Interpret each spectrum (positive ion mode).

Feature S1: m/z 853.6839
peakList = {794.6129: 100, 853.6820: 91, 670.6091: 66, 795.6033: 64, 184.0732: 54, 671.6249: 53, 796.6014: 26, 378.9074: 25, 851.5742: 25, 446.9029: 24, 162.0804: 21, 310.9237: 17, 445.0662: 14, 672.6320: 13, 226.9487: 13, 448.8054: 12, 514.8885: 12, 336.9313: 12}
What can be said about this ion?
Tentative composition C49H94N2O7P+. A better scan would help confirm this. Retention time: 400 s.

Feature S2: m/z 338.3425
peakList = {83.0855: (100, "C6H11+"), 97.1014: (98, "C7H13+"), 135.1170: (60, "C10H15+"), 97.0658: (48, "C6H9O+"), 107.0859: (45, "C8H11+"), 95.0865: (43, "C7H11+"), 100.0755: (41, "C5H10NO+"), 111.0798: (39, "C7H11O+"), 121.1010: (39, "C9H13+"), 338.3459: 38, 142.1218: (38, "C8H16NO+"), 177.1648: (35, "C13H21+"), 85.1022: 34, 114.0912: (32, "C6H12NO+"), 149.1311: 28, 111.1170: (27, "C8H15+"), 321.3204: 26, 81.0693: (25, "C6H9+")}
Identity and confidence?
C22H44NO+; most likely C22H43NO as [M+H]+. No structure assigned. Likely class: Fatty Acyls. Confidence 0.94. Retention time: 383 s.

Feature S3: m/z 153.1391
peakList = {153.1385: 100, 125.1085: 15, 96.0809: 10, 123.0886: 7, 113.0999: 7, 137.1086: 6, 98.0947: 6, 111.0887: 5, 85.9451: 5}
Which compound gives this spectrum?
The ion is C9H17N2+. A better scan would help confirm this. Retention time: 375 s.

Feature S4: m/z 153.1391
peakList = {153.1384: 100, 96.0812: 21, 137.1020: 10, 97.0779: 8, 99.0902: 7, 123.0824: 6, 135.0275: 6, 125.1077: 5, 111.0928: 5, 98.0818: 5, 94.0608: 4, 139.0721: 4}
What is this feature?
The ion is C9H17N2+. Retention time: 385 s.

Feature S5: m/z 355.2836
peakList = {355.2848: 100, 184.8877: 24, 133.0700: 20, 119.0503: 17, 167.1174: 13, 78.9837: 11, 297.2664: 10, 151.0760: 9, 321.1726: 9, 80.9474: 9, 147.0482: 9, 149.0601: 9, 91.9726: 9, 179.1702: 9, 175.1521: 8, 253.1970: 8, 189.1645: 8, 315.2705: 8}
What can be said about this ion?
Tentative composition C21H39O4+. A better scan would help confirm this. Retention time: 402 s.

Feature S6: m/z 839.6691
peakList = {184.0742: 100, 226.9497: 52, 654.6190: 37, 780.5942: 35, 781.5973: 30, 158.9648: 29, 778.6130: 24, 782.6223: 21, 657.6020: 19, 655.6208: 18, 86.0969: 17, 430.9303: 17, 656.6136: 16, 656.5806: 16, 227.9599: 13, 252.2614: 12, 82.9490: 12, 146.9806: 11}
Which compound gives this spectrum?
Precursor loses C3H9N to 780.5942. Small ions: 86.0969 C5H12N+. Retention time: 389 s.

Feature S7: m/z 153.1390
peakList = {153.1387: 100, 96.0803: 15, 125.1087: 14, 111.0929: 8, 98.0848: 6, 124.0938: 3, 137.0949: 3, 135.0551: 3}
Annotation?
The ion is C9H17N2+. A better scan would help confirm this. Retention time: 401 s.

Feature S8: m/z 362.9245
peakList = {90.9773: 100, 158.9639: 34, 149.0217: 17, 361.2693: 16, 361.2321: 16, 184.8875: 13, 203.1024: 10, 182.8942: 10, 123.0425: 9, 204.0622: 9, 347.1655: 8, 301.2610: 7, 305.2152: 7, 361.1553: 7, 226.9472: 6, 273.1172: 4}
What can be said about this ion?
Likely inorganic or metal-containing ion. Confidence 0.80. Retention time: 403 s.

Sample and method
Source: Peptostreptococcus anaerobius
Instrument: maXis
Sample: material: bacterial culture; strain: Peptostreptococcus sp. CC14N; medium: fecal culture medium with bile salts; method: polar C18 reverse phase, positive ESI, maXis Q-ToF; extract: methanol; time: 72 h anaerobic incubation
Project: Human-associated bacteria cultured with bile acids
